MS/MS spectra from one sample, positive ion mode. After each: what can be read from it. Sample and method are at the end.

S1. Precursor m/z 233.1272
111.121	4
119.015	3
130.063	4	C9H8N+
132.083	9
141.068	3
142.060	6
143.073	30	C10H9N+•
144.064	2
144.081	16
145.117	2
146.060	7
154.989	3
155.058	3
159.067	3
159.092	20
170.062	2
170.999	3
172.113	7
174.092	23
175.043	2
185.157	4
209.935	4
216.101	100	C13H14NO2+
217.059	3
217.103	14
230.027	3
231.121	3
233.127	42
-> Tentatively Tryptophan ethyl ester, CCOC(=O)C(N)Cc1c[nH]c2ccccc12 or a related isomer (C13H16N2O2, [M+H]+). A better scan would help confirm this. (p = 0.54). RT 4.4 min.
Chance of each structure for C13H16N2O2 [M+H]+: Tryptophan ethyl ester, CCOC(=O)C(N)Cc1c[nH]c2ccccc12, p=0.28 | ethyl 2-amino-3-(1H-indol-4-yl)propanoate, CCOC(=O)C(N)Cc1cccc2[nH]ccc12, p=0.03 | something else, p=0.69

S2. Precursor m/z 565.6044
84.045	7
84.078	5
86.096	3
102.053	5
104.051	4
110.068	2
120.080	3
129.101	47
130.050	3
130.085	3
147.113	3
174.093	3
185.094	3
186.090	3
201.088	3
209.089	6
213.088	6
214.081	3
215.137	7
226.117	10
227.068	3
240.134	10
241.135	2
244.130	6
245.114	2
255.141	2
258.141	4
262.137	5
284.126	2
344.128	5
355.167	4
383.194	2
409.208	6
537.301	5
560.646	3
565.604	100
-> Low-mass fragments fit 130.050 C5H8NO3+, 120.080 C8H10N+, 86.096 C5H12N+, 84.045 C4H6NO+. RT 4.3 min.

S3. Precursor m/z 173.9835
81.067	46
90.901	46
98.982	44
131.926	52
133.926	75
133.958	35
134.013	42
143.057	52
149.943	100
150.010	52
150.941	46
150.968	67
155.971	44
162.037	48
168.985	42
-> Reads as inorganic or metal-containing ion. (p = 0.65). RT 4.0 min.

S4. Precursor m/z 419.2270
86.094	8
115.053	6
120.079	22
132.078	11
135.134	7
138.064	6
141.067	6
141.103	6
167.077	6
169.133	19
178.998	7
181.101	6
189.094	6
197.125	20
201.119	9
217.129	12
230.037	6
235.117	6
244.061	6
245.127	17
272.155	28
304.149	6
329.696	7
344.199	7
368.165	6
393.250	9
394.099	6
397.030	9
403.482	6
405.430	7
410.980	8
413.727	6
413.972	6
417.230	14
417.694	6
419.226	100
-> Low-mass fragments fit 169.133 C9H17N2O+, 115.053 C9H7+. RT 4.0 min.

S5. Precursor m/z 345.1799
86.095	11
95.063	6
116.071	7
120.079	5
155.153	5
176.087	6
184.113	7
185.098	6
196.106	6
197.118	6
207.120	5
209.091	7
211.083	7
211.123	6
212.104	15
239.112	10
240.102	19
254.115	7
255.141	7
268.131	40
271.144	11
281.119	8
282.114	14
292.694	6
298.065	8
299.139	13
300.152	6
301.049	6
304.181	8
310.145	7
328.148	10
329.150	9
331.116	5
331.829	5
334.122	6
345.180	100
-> Composition C19H25N2O4+; not identified further. RT 4.1 min.

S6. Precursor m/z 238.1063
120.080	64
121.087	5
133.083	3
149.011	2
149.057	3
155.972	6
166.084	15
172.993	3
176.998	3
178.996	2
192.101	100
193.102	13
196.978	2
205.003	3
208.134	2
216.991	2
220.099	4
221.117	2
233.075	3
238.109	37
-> Precursor loses CH2O2 to 192.101. Ranked ion formulas (unconfirmed): C12H16NO4+ 0.93. If right, neutral C12H15NO4, [M+H]+. Assuming C12H16NO4+: peaks explained: 192.101 C11H14NO2+, 120.080 C8H10N+. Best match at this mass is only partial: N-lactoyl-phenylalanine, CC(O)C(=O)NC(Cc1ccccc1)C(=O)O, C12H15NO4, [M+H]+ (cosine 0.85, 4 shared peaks). RT 4.4 min.

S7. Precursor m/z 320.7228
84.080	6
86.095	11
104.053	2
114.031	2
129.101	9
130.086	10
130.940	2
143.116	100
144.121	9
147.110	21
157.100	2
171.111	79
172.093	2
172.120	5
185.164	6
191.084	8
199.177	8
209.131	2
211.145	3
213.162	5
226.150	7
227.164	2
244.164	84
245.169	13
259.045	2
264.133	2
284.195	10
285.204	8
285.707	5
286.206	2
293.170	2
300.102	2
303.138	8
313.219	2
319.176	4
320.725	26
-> Low-mass fragments fit 86.095 C5H12N+, 84.080 C5H10N+. RT 4.0 min.

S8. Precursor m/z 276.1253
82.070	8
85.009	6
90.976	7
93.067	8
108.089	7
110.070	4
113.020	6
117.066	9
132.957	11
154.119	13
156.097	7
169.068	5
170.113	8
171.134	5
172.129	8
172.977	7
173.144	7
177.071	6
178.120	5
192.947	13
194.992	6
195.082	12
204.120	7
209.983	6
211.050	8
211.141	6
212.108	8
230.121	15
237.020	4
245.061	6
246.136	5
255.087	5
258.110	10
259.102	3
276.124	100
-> Precursor loses CH2O2 + H2O to 212.108. Low-mass fragments fit 110.070 C5H8N3+. RT 4.3 min.

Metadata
Organism or sample type: Mus musculus
Mass spectrometer: Bruker impact HD (Q-TOF)
Study design: Metabolomics of maternal and fetal tissues and biofluids in a mouse maternal immune stimulation (MIA) model at embryonic day 17.5. Dams were injected with saline or poly(I:C), and many organs were sampled to study the fetomaternal metabolome and the microbiome's role.
Preparation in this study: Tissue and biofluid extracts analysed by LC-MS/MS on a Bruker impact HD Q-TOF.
Time: embryonic day 17.5
Project: Maternal and fetal metabolites during MIA (mouse) E17.5
MassIVE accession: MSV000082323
